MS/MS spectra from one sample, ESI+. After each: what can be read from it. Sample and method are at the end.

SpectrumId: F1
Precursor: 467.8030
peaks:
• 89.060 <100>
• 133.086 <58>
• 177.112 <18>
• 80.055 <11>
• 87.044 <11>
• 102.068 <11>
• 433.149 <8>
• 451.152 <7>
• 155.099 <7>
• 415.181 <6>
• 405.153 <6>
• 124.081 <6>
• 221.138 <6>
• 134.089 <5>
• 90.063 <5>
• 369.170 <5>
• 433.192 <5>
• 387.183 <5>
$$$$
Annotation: Low-mass fragments fit 133.086 C6H13O3+, 89.060 C4H9O2+, 87.044 C4H7O2+. Often a marker: 133.086 (polyethylene glycol unit), 89.060 (polyethylene glycol unit); isomers are possible. No confident formula. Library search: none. Eluted at 5.5 min.

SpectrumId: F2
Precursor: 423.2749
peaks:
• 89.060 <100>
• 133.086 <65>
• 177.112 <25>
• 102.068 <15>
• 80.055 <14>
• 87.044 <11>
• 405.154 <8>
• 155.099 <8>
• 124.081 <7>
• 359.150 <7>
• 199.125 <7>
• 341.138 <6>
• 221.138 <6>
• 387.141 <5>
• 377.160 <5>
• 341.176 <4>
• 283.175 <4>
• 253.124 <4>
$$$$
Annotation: Low-mass fragments fit 133.086 C6H13O3+, 89.060 C4H9O2+, 87.044 C4H7O2+. Often a marker: 133.086 (polyethylene glycol unit), 89.060 (polyethylene glycol unit); isomers are possible. Ranked ion formulas (unconfirmed): C24H39O6+ (score 0.10, explains 49%). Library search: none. Eluted at 5.3 min.

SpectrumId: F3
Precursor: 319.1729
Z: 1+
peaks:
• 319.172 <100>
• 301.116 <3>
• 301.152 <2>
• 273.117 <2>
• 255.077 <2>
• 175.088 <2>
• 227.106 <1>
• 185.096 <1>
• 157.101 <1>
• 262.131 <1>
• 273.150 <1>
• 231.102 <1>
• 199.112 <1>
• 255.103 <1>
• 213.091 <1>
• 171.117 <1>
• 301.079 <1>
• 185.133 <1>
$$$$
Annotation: Reads as calcium adduct ion (CaC13H31N2O2S+). Eluted at 3.5 min.

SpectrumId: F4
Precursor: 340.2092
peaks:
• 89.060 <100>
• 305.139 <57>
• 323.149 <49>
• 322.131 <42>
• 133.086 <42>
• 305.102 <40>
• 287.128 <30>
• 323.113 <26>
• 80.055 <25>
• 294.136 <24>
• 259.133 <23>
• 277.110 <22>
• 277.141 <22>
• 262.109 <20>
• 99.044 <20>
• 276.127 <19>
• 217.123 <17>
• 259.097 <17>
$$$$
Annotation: Low-mass fragments fit 133.086 C6H13O3+, 99.044 C5H7O2+, 89.060 C4H9O2+. Often a marker: 133.086 (polyethylene glycol unit), 89.060 (polyethylene glycol unit); isomers are possible. No confident formula. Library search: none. Eluted at 4.9 min.

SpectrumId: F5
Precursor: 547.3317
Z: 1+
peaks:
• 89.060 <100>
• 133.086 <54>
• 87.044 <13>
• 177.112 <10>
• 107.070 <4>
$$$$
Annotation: [M+H]+ of C24H50O13, probably dodecaethylene glycol, OCCOCCOCCOCCOCCOCCOCCOCCOCCOCCOCCOCCO. Likely class: Organooxygen compounds. Eluted at 4.5 min.
Candidates for C24H50O13 [M+H]+, with the chance of each: dodecaethylene glycol, OCCOCCOCCOCCOCCOCCOCCOCCOCCOCCOCCOCCO (0.84); none of these (0.16)

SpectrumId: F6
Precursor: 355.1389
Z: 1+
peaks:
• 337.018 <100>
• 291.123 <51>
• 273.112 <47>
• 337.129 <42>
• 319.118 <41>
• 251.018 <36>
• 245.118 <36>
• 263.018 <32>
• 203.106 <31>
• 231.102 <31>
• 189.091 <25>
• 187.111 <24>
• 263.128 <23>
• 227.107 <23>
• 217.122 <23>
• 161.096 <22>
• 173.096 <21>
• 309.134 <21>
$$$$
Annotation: Losses from the precursor: H2O to 337.129, 2 H2O to 319.118, CH2O2 to 309.134, CH2O2 + H2O to 291.123. Ion C17H23O8+, likely [M+H]+ of C17H22O8; structure open. Eluted at 4.6 min.

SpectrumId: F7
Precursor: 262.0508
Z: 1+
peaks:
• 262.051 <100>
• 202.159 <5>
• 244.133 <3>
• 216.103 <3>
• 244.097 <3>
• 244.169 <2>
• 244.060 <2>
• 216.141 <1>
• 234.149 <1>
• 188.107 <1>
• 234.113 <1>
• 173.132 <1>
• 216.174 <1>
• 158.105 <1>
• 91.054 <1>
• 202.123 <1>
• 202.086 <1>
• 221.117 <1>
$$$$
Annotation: No confident formula. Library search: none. Eluted at 5.0 min.

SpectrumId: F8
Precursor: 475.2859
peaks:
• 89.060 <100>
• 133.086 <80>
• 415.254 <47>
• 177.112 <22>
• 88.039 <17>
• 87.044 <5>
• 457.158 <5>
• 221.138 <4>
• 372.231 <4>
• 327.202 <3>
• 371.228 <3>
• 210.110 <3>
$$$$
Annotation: [M+NH4]+ of C19H39NO11, probably NC(=O)OCCOCCOCCOCCOCCOCCOCCOCCOCCO. Eluted at 4.1 min.
Candidates for C19H39NO11 [M+NH4]+, with the chance of each: NC(=O)OCCOCCOCCOCCOCCOCCOCCOCCOCCO (0.72); none of these (0.28)

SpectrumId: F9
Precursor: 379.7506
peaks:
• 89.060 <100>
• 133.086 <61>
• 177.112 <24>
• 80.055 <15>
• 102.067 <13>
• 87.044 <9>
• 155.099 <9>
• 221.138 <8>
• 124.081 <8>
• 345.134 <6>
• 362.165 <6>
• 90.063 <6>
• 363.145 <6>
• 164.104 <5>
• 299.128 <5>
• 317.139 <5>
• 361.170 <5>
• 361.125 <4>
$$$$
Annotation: Low-mass fragments fit 133.086 C6H13O3+, 89.060 C4H9O2+, 87.044 C4H7O2+. Often a marker: 133.086 (polyethylene glycol unit), 89.060 (polyethylene glycol unit); isomers are possible. No confident formula. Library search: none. Eluted at 5.1 min.

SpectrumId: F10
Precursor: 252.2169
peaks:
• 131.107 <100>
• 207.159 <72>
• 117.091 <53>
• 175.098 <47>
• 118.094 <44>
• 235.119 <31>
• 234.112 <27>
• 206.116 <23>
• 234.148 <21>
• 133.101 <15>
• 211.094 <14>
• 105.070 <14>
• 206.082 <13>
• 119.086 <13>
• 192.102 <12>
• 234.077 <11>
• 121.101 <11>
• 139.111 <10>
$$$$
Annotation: Losses from the precursor: C2H7N to 207.159. Assigned ions: 207.159 C10H23O4+, 133.101 C10H13+, 131.107 C7H15O2+, 117.091 C6H13O2+. Ion formula probably C12H30NO4+. Eluted at 4.6 min.

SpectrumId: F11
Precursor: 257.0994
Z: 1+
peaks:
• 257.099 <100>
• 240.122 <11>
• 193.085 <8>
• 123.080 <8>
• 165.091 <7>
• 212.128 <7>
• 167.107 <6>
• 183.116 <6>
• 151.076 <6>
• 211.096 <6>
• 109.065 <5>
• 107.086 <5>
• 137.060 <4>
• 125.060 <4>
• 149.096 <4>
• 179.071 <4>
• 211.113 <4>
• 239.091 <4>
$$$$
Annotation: Ion formula C10H18NaO6+; adduct and structure open. This ion alone may not settle the call. Eluted at 3.6 min.

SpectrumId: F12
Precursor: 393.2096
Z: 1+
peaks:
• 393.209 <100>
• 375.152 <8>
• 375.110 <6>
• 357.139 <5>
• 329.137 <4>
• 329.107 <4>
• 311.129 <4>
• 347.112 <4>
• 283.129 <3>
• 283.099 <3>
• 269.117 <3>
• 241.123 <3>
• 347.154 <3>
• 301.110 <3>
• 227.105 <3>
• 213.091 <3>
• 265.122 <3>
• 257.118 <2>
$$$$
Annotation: Ion formula C16H34NaO9+; adduct and structure open. This ion alone may not settle the call. Eluted at 3.7 min.

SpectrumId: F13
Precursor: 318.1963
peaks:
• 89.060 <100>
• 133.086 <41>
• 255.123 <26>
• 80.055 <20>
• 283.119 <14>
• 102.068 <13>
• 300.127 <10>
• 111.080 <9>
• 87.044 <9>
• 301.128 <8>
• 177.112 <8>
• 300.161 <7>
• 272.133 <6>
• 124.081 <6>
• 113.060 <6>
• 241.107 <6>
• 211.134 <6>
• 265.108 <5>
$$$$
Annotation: Low-mass fragments fit 111.080 C7H11O+, 89.060 C4H9O2+, 87.044 C4H7O2+. Often a marker: 89.060 (polyethylene glycol unit); isomers are possible. No confident formula. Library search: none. Eluted at 4.8 min.

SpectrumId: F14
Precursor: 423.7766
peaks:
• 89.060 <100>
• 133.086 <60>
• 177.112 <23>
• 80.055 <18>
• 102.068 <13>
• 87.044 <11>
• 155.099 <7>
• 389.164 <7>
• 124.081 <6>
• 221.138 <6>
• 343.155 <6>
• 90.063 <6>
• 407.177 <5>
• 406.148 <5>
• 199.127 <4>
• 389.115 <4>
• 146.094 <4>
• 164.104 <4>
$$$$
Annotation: Low-mass fragments fit 133.086 C6H13O3+, 89.060 C4H9O2+, 87.044 C4H7O2+. Often a marker: 133.086 (polyethylene glycol unit), 89.060 (polyethylene glycol unit); isomers are possible. No confident formula. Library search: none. Eluted at 5.3 min.

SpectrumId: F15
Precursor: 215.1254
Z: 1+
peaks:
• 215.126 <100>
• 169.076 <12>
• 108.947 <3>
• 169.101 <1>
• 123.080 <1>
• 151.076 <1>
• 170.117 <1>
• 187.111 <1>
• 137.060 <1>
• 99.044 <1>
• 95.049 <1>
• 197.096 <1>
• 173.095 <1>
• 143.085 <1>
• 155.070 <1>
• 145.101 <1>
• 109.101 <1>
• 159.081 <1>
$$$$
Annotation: Ion formula C9H20NaO4+; adduct and structure open. This ion alone may not settle the call. Eluted at 3.4 min.

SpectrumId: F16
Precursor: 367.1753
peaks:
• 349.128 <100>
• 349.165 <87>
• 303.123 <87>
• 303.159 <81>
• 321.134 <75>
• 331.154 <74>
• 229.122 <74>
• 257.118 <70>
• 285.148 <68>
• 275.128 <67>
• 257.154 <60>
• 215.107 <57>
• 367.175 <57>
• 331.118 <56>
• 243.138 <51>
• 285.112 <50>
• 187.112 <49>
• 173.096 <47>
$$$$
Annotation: Losses from the precursor: H2O to 349.165, 2 H2O to 331.154, C2H6O to 321.134, CH2O2 + H2O to 303.159. Ion C19H27O7+, likely [M+H]+ of C19H26O7; structure open. Eluted at 5.4 min.

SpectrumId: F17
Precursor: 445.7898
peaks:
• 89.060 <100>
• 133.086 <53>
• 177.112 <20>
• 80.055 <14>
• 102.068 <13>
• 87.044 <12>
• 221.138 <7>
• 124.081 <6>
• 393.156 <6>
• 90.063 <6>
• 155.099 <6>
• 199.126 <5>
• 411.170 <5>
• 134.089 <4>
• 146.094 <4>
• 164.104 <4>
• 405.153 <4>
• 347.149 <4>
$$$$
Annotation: Low-mass fragments fit 133.086 C6H13O3+, 89.060 C4H9O2+, 87.044 C4H7O2+. Often a marker: 133.086 (polyethylene glycol unit), 89.060 (polyethylene glycol unit); isomers are possible. No confident formula. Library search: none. Eluted at 5.4 min.

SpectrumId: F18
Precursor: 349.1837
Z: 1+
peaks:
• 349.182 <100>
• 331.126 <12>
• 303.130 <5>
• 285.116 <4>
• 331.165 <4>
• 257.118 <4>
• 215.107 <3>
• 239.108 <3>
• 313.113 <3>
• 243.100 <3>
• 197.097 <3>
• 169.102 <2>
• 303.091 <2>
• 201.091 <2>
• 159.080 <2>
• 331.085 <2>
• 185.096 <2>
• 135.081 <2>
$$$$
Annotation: Ion formula C14H30NaO8+; adduct and structure open. This ion alone may not settle the call. Eluted at 3.4 min.

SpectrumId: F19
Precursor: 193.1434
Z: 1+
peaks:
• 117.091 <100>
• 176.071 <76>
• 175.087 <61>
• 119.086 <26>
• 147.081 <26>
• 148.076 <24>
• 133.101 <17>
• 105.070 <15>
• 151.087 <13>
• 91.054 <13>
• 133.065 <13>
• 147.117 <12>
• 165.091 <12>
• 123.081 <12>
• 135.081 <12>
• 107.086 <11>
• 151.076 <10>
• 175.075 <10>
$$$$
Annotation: Ion C9H21O4+, likely [M+H]+ of C9H20O4; structure open. Eluted at 3.5 min.

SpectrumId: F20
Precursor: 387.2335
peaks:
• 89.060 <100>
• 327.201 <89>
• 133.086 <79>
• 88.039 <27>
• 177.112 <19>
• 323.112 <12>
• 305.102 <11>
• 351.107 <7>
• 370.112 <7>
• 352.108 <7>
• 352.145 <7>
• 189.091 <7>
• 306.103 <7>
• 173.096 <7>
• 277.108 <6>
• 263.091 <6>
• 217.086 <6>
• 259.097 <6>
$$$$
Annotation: Ion C15H35N2O9+, likely [M+NH4]+ of C15H31NO9; structure open. Eluted at 3.6 min.
Candidates for C15H31NO9 [M+NH4]+, with the chance of each: NC(=O)OCCOCCOCCOCCOCCOCCOCCO (in silico) (0.20); none of these (0.80)

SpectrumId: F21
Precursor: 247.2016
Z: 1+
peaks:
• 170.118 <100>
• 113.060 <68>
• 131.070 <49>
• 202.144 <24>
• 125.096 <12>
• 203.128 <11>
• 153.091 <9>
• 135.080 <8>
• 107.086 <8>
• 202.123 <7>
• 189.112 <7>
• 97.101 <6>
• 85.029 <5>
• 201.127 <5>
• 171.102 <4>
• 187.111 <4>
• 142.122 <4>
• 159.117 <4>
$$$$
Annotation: Losses from the precursor: C2H7N to 202.144. Ion formula probably C12H27N2O3+. This ion alone may not settle the call. Eluted at 5.7 min.

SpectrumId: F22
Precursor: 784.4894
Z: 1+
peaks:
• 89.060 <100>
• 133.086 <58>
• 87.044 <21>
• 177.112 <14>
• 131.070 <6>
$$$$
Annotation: Main product ions: 133.086 C6H13O3+, 89.060 C4H9O2+. [M+NH4]+ of C34H70O18, probably HO-PEG17-OH, OCCOCCOCCOCCOCCOCCOCCOCCOCCOCCOCCOCCOCCOCCOCCOCCOCCO. Eluted at 5.2 min.
Candidates for C34H70O18 [M+NH4]+, with the chance of each: HO-PEG17-OH, OCCOCCOCCOCCOCCOCCOCCOCCOCCOCCOCCOCCOCCOCCOCCOCCOCCO (0.87); none of these (0.13)

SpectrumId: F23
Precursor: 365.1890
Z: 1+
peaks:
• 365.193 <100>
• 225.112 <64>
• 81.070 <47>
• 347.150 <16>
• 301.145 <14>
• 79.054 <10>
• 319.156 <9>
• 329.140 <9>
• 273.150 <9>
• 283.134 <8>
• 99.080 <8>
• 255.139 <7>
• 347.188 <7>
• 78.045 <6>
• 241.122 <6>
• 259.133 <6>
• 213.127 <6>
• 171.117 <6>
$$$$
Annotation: Reads as calcium adduct ion (CaC13H33N4O3S+). Eluted at 5.9 min.

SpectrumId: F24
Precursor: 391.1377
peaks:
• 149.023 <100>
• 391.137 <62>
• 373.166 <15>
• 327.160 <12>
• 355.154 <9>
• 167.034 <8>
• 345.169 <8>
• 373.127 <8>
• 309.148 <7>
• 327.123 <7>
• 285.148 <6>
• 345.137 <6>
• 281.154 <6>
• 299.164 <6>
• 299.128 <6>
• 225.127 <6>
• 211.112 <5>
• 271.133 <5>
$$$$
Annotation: Ion formula probably C20H23O8+. This ion alone may not settle the call. Eluted at 5.5 min.

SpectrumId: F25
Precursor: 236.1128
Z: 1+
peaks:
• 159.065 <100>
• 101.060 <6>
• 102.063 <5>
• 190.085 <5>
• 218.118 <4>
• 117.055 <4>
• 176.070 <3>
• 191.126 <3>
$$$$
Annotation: Main product ions: 159.065 C7H11O4+, 101.060 C5H9O2+. Likely triacetin, CC(=O)OCC(COC(C)=O)OC(C)=O or a close isomer (C9H14O6, [M+NH4]+). Eluted at 5.1 min.
Candidates for C9H14O6 [M+NH4]+, with the chance of each: triacetin, CC(=O)OCC(COC(C)=O)OC(C)=O (0.40); 1,1-diacetyloxypropan-2-yl acetate, CC(=O)OC(C)C(OC(C)=O)OC(C)=O (0.04); none of these (0.56)

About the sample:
Source given for the study: environmental samples
Acquired on: Q Exactive
Extract: solid phase extraction (PPL), methanol
Method: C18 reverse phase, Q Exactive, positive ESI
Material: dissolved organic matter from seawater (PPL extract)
Dataset: Lab ETNP 2017 and 2018
Repository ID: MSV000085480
